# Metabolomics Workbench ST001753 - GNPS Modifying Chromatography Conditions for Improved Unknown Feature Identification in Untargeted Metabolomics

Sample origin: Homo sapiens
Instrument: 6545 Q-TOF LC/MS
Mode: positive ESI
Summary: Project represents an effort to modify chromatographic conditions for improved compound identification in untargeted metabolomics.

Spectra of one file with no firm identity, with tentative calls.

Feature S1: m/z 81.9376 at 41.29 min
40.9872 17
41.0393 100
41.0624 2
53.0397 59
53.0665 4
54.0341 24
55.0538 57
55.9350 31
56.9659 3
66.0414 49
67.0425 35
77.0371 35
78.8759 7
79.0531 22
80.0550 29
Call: No confident formula. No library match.

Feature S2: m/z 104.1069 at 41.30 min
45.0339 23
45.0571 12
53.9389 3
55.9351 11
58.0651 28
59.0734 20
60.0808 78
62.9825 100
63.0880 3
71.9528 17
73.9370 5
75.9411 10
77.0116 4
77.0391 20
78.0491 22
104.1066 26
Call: Ion formula C5H14NO+; adduct and structure open.

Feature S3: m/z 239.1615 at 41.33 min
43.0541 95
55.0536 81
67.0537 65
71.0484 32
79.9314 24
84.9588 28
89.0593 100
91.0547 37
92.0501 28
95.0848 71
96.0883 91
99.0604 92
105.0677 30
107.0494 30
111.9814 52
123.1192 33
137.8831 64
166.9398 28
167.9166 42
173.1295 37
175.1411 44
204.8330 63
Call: By mass alone: 89.0593 C4H9O2+, 55.0536 C4H7+, 43.0541 C3H7+. No confident formula. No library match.

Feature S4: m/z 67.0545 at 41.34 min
40.0183 59
40.0426 2
41.0387 100 C3H5+ (loss of C2H2)
51.0228 13 C4H3+ (loss of CH4)
65.0392 11
67.0545 11 C5H7+ precursor
Call: Ion formula probably C5H7+.

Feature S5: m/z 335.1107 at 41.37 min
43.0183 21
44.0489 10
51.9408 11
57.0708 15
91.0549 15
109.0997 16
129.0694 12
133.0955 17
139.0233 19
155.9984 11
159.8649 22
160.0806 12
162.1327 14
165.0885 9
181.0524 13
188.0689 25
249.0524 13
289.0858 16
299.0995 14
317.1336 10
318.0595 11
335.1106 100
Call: By mass alone: 129.0694 C10H9+, 91.0549 C7H7+, 57.0708 C4H9+, 44.0489 C2H6N+, 43.0183 C2H3O+. No confident formula. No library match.

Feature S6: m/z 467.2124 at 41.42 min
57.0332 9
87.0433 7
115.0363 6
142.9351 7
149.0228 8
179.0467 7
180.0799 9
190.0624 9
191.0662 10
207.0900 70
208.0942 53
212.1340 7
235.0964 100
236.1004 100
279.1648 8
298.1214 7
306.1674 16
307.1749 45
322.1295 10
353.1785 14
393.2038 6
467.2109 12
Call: By mass alone: 87.0433 C4H7O2+, 57.0332 C3H5O+. No confident formula. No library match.

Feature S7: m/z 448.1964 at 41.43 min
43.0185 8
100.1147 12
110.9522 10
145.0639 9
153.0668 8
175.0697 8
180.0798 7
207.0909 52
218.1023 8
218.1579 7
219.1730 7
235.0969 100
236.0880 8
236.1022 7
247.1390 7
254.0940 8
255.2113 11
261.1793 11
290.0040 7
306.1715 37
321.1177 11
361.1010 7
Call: By mass alone: 43.0185 C2H3O+. No confident formula. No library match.

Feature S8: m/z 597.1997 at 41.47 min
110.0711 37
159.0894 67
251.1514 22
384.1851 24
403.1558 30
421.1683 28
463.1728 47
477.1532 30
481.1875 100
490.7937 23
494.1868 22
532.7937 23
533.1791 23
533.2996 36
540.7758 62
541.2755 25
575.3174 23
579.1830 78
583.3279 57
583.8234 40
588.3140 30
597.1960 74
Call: Mass differences fit C6H8O6 to 421.1683. No confident formula. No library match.

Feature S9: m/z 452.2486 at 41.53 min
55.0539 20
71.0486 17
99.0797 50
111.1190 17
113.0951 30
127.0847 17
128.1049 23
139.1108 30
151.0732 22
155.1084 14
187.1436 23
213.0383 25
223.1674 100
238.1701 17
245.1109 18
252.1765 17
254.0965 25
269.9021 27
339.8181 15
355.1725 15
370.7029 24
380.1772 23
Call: By mass alone: 55.0539 C4H7+. No confident formula. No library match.

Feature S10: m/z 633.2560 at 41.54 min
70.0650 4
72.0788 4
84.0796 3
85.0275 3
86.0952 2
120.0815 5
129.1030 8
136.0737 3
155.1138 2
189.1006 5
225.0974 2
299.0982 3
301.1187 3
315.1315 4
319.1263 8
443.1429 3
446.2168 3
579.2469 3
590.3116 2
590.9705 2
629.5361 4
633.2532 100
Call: By mass alone: 129.1030 C6H13N2O+, 120.0815 C8H10N+, 86.0952 C5H12N+, 84.0796 C5H10N+, 70.0650 C4H8N+. No confident formula. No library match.

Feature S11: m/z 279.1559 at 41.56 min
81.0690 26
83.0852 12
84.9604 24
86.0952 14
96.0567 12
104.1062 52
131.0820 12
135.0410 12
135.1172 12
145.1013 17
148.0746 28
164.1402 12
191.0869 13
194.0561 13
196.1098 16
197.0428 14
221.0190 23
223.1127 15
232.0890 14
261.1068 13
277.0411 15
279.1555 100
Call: By mass alone: 135.1172 C10H15+, 104.1062 C5H14NO+, 86.0952 C5H12N+, 83.0852 C6H11+. No confident formula. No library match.

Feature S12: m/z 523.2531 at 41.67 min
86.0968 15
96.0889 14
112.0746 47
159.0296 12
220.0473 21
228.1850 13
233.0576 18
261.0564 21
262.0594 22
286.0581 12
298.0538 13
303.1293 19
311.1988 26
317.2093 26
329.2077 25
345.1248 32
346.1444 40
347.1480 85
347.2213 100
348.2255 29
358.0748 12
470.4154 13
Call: Mass differences fit C6H8O6 to 347.2213. By mass alone: 86.0968 C5H12N+. No confident formula. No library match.

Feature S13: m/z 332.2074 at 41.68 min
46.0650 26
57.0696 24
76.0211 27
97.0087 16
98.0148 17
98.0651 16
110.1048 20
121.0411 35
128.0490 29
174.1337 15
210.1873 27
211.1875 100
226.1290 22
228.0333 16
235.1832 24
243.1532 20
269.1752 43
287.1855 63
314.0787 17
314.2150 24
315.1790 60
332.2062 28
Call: Mass differences fit NH3 to 315.1790, CH3NO to 287.1855. By mass alone: 174.1337 C6H16N5O+, 128.0490 C9H6N+, 57.0696 C4H9+, 46.0650 C2H8N+. No confident formula. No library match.

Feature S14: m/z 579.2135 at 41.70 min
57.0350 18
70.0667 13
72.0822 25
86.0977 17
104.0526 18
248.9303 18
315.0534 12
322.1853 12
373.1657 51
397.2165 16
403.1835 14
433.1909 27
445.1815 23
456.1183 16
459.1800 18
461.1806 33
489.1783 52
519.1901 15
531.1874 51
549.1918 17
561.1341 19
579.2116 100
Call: Mass differences fit C2H4O2 to 519.1901, C6H8O6 to 403.1835. No confident formula. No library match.

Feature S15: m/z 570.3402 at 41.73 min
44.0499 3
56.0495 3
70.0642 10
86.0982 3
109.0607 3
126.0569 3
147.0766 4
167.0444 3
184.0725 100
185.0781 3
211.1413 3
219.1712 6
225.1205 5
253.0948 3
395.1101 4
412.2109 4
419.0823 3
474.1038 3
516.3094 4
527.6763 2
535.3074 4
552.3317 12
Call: Mass differences fit H2O to 552.3317. By mass alone: 70.0642 C4H8N+. No confident formula. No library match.

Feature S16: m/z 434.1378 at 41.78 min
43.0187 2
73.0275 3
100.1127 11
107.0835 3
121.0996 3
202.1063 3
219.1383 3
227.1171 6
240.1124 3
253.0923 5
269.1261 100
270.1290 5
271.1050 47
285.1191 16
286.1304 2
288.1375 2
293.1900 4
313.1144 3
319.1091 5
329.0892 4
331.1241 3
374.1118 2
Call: By mass alone: 100.1127 C6H14N+. Tentative formulas, best first: C20H24N3O6S+, score 0.31. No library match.

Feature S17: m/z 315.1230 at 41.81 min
60.0821 27
81.0702 10 C6H9+
85.0288 100 C4H5O2+
86.0315 31
101.0604 6 C5H9O2+
102.0911 7
109.1004 10 C8H13+
121.1010 7 C9H13+
133.1001 8 C10H13+
147.1148 14
153.1263 6
158.1514 19
159.1164 13 C12H15+
167.1017 11
177.1254 7
179.1067 9 C11H15O2+
189.0155 6
255.1127 7
267.2064 8
269.1171 6 C17H17O3+ (loss of CH2O2)
279.2075 9
285.2133 6
Call: Ion formula probably C18H19O5+.

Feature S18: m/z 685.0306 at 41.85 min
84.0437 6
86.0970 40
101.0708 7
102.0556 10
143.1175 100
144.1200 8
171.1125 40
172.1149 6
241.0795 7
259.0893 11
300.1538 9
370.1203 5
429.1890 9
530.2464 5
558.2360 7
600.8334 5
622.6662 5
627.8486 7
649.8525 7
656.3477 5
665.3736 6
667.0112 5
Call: By mass alone: 102.0556 C4H8NO2+, 101.0708 C4H9N2O+, 86.0970 C5H12N+. No confident formula. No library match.

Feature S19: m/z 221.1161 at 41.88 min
43.0184 23 C2H3O+
55.0172 22 C3H3O+
55.0539 54 C4H7+
79.0538 37 C6H7+
81.0701 20 C6H9+
87.0428 22 C4H7O2+
91.0543 45 C7H7+
93.0692 38 C7H9+
105.0332 22 C7H5O+
105.0681 61
116.9904 20
117.0669 22
119.0481 56 C8H7O+
119.0844 23 C9H11+
147.0423 63
147.0798 19 C10H11O+ (loss of C3H6O2)
149.0584 34 C9H9O2+ (loss of C4H8O)
167.0673 23
170.0710 19
179.0713 100 C10H11O3+ (loss of C3H6)
189.1188 20
205.1489 21
Call: Likely formula C13H16O3 ([M+H]+, ion C13H17O3+).

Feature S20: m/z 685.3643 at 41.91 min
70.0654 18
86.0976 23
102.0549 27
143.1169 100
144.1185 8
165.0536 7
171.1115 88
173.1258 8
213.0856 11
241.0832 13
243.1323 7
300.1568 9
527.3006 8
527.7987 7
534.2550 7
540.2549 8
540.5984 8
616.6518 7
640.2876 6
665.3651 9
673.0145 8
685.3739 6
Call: By mass alone: 102.0549 C4H8NO2+, 70.0654 C4H8N+. No confident formula. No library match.

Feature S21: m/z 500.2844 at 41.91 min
97.0649 13 C6H9O+
100.1129 7
107.0794 6
111.1161 11 C8H15+
141.0188 19 C6H5O4+
148.9804 12
157.0975 12
159.0265 9
167.0153 6
175.1490 8 C13H19+
177.0391 6 C6H9O6+
210.1313 9
213.1613 13
253.1949 41 C19H25+
254.1931 8
271.2040 100 C19H27O+
289.2121 30
309.1830 6
324.1523 13
324.1798 9 C17H26NO5+
346.1370 8
455.0860 6
Call: Likely formula C25H38O9 ([M+NH4]+, ion C25H42NO9+).
Structure candidates for C25H38O9 [M+NH4]+, most likely first: 11-beta-hydroxyandrosterone-3-glucuronide, CC12CC(O)C3C(CCC4CC(OC5OC(C(=O)O)C(O)C(O)C5O)CCC43C)C1CCC2=O (0.15) | CC12CCC3C(CCC4CC(OC5OC(C(=O)O)C(O)C(O)C5O)CC(O)C43C)C1CCC2=O (0.03) | other (0.82)

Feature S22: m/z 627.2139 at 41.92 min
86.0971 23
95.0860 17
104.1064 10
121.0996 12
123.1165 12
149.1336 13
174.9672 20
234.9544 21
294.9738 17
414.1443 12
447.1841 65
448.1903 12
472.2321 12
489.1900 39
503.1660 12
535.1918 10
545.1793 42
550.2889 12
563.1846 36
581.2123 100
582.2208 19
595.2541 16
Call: By mass alone: 123.1165 C9H15+, 104.1064 C5H14NO+, 95.0860 C7H11+, 86.0971 C5H12N+. No confident formula. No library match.
